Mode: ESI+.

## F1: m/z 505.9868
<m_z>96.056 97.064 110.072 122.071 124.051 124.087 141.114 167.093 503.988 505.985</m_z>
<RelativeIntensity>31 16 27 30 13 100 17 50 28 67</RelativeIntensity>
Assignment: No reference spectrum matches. Formula: undetermined. By mass alone: 167.093 C7H11N4O+, 141.114 C6H13N4+, 124.087 C6H10N3+, 124.051 C5H6N3O+, 122.071 C6H8N3+, 110.072 C5H8N3+, 96.056 C4H6N3+. Often a marker: 110.072 (histidine immonium); isomers are possible. Retention time: 6.0 min.

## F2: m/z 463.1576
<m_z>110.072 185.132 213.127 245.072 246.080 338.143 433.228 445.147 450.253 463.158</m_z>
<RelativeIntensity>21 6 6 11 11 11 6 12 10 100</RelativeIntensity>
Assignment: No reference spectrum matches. Formula: undetermined. Neutral losses: H2O to 445.147. By mass alone: 110.072 C5H8N3+. Often a marker: 110.072 (histidine immonium); isomers are possible. Retention time: 6.0 min.

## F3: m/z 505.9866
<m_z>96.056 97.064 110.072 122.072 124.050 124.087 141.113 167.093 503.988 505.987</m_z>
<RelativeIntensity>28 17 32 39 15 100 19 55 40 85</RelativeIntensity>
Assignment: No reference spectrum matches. Formula: undetermined. By mass alone: 167.093 C7H11N4O+, 141.113 C6H13N4+, 124.050 C5H6N3O+, 110.072 C5H8N3+. Often a marker: 110.072 (histidine immonium); isomers are possible. Retention time: 6.0 min.

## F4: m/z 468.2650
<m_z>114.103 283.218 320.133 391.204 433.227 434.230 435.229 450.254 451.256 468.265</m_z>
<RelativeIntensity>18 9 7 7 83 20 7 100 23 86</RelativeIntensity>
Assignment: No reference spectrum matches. Formula: undetermined. Neutral losses: H2O to 450.254, H2O + NH3 to 433.227. By mass alone: 114.103 C5H12N3+. Retention time: 6.0 min.

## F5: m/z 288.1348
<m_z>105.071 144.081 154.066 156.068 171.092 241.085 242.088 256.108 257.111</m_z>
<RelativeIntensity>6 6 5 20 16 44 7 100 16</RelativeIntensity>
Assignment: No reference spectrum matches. Ranked ion formulas (unconfirmed): C15H18N3O3+, score 0.66. Top candidate: [M+H]+ of C15H17N3O3. Under C15H18N3O3+: fragment formulas: 256.108 C14H14N3O2+, 171.092 C11H11N2+, 154.066 C11H8N+, 144.081 C10H10N+, 105.071 C8H9+. Neutral losses: CH4O to 256.108. Retention time: 6.0 min.

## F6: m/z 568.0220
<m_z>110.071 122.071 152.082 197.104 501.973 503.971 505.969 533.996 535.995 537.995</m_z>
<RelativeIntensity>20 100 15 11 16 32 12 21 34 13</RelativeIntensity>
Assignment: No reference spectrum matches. Formula: undetermined. Neutral losses: CH4O to 535.995. By mass alone: 152.082 C7H10N3O+, 122.071 C6H8N3+, 110.071 C5H8N3+. Often a marker: 110.071 (histidine immonium); isomers are possible. Retention time: 6.1 min.

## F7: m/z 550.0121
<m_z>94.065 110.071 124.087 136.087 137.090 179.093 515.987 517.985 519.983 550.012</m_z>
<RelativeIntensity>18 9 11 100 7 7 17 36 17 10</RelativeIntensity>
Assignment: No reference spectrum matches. Formula: undetermined. Neutral losses: CH4O to 517.985. By mass alone: 136.087 C7H10N3+, 124.087 C6H10N3+, 110.071 C5H8N3+, 94.065 C6H8N+. Retention time: 6.1 min.

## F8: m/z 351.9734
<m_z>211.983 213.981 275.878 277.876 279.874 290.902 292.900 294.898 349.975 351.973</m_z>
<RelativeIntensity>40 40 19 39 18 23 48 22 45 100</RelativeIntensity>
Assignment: Likely inorganic or metal-containing ion. Retention time: 6.1 min.

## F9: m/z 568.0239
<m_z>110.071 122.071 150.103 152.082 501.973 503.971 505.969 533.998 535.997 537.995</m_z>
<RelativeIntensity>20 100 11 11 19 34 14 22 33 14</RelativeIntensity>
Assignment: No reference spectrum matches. Formula: undetermined. Neutral losses: CH4O to 535.997. By mass alone: 152.082 C7H10N3O+, 150.103 C8H12N3+, 122.071 C6H8N3+, 110.071 C5H8N3+. Often a marker: 110.071 (histidine immonium); isomers are possible. Retention time: 6.1 min.

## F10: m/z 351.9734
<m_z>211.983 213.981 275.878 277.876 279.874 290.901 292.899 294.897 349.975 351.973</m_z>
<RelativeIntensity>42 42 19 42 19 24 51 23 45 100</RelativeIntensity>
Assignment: Likely inorganic or metal-containing ion. Retention time: 6.1 min.

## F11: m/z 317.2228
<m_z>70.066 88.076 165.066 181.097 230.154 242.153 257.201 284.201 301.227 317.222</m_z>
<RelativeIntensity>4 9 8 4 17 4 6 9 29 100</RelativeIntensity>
<label>"C4H8N+" "C4H10NO+" "C8H9N2O2+ (loss of C11H20)" "C9H13N2O2+ (loss of C10H16)" "C15H20NO+ (loss of C4H9NO)" "C16H20NO+ (loss of C3H9NO)" "C17H25N2+ (loss of C2H4O2)" "" "" "C19H29N2O2+ (precursor)"</label>
Assignment: Composition C19H29N2O2+; not identified further. Retention time: 6.3 min.

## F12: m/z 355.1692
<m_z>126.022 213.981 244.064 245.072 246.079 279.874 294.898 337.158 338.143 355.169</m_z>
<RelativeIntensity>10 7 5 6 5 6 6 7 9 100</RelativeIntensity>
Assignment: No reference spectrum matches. Ranked ion formulas (unconfirmed): C17H27N2O4S+, score 0.82. Top candidate: [M+H]+ of C17H26N2O4S. Under C17H27N2O4S+: fragment formulas: 338.143 C17H24NO4S+, 337.158 C17H25N2O3S+, 246.079 C10H16NO4S+, 244.064 C10H14NO4S+, 126.022 C2H8NO3S+. Neutral losses: NH3 to 338.143, H2O to 337.158. Retention time: 6.4 min.

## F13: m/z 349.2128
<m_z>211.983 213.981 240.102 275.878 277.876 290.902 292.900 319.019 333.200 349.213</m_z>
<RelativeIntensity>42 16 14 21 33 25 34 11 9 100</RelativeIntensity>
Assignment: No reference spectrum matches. Formula: undetermined. Retention time: 6.4 min.

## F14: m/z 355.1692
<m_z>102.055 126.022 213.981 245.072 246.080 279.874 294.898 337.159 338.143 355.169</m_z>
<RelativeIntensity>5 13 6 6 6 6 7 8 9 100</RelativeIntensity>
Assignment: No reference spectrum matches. Formula: undetermined. Neutral losses: NH3 to 338.143, H2O to 337.159. By mass alone: 102.055 C4H8NO2+. Retention time: 6.4 min.

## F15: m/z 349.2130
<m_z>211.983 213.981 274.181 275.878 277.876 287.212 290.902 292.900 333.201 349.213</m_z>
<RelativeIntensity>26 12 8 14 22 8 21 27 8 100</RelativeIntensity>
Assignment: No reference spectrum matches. Formula: undetermined. Neutral losses: C2H5NO2 to 274.181. Retention time: 6.4 min.

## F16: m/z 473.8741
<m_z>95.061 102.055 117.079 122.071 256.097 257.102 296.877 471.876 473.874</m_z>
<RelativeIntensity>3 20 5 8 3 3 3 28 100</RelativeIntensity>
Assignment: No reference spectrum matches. Formula: undetermined. By mass alone: 122.071 C6H8N3+, 102.055 C4H8NO2+. Retention time: 6.4 min.

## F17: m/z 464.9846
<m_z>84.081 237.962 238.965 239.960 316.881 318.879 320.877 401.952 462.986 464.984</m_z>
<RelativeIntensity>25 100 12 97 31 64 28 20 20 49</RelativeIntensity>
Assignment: Likely inorganic or metal-containing ion. Retention time: 6.4 min.

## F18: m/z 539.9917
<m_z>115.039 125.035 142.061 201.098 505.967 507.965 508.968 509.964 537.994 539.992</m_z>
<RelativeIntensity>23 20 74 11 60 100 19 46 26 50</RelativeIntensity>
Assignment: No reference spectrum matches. Formula: undetermined. Neutral losses: CH4O to 507.965. By mass alone: 142.061 C5H8N3O2+, 125.035 C5H5N2O2+, 115.039 C5H7O3+. Retention time: 6.4 min.

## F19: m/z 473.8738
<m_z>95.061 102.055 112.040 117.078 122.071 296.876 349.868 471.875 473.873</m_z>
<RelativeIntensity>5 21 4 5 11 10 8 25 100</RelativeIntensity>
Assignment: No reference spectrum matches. Formula: undetermined. By mass alone: 122.071 C6H8N3+, 112.040 C5H6NO2+, 102.055 C4H8NO2+, 95.061 C5H7N2+. Retention time: 6.4 min.

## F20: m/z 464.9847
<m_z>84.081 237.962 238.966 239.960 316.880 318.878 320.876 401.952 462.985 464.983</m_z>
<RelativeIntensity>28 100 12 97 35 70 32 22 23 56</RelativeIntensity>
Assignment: Likely inorganic or metal-containing ion. Retention time: 6.5 min.

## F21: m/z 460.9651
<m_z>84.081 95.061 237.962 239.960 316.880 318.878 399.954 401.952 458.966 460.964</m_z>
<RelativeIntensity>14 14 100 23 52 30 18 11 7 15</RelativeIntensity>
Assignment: Likely inorganic or metal-containing ion. Retention time: 6.5 min.

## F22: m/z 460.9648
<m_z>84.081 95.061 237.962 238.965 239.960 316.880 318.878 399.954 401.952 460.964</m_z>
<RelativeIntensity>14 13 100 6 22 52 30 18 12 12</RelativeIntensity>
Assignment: Likely inorganic or metal-containing ion. Retention time: 6.5 min.

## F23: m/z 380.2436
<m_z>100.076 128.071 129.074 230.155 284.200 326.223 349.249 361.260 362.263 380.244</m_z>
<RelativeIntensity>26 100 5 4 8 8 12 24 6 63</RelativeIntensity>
<label>"C5H10NO+" "C6H10NO2+" "" "C15H20NO+ (loss of C6H14O4)" "C19H26NO+ (loss of C2H8O4)" "" "" "" "" "C21H34NO5+ (precursor)"</label>
Assignment: Ion formula probably C21H34NO5+. Retention time: 6.5 min.

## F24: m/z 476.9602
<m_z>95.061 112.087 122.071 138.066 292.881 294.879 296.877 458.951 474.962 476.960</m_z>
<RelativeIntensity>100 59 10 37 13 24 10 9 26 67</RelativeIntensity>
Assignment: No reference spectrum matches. Formula: undetermined. By mass alone: 138.066 C6H8N3O+, 122.071 C6H8N3+, 112.087 C5H10N3+, 95.061 C5H7N2+. Retention time: 6.5 min.

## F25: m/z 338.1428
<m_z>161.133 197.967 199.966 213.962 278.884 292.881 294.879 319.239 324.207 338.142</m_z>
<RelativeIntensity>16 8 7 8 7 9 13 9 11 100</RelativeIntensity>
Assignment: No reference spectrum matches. Formula: undetermined. By mass alone: 161.133 C12H17+. Retention time: 6.5 min.

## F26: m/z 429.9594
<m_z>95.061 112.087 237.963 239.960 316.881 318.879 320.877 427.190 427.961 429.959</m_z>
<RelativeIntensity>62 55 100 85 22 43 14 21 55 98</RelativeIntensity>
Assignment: Likely inorganic or metal-containing ion. Retention time: 6.6 min.

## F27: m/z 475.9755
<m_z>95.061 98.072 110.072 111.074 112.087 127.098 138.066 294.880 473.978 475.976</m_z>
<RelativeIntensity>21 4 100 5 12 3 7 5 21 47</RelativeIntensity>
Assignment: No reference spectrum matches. Formula: undetermined. By mass alone: 138.066 C6H8N3O+, 112.087 C5H10N3+, 110.072 C5H8N3+, 95.061 C5H7N2+. Often a marker: 110.072 (histidine immonium); isomers are possible. Retention time: 6.6 min.

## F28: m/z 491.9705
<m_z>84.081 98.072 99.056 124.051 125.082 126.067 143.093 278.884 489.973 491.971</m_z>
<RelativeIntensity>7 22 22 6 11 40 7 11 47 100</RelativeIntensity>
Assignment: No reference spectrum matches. Formula: undetermined. By mass alone: 143.093 C5H11N4O+, 126.067 C5H8N3O+, 125.082 C5H9N4+, 124.051 C5H6N3O+, 99.056 C4H7N2O+, 84.081 C5H10N+. Retention time: 6.6 min.

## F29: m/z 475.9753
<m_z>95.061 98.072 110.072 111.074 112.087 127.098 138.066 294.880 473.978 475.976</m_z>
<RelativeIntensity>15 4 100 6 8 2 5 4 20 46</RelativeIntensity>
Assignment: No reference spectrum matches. Formula: undetermined. By mass alone: 112.087 C5H10N3+, 110.072 C5H8N3+, 95.061 C5H7N2+. Often a marker: 110.072 (histidine immonium); isomers are possible. Retention time: 6.6 min.

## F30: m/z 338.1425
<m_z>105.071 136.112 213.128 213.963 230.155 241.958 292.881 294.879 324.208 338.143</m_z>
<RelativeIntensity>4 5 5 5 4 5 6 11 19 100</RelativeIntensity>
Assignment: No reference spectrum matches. Formula: undetermined. By mass alone: 136.112 C9H14N+. Retention time: 6.6 min.

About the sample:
Sample origin: Verongula (sponge)
Extract: dichloromethane-methanol (1:1)
Material: frozen sponge tissue
Method: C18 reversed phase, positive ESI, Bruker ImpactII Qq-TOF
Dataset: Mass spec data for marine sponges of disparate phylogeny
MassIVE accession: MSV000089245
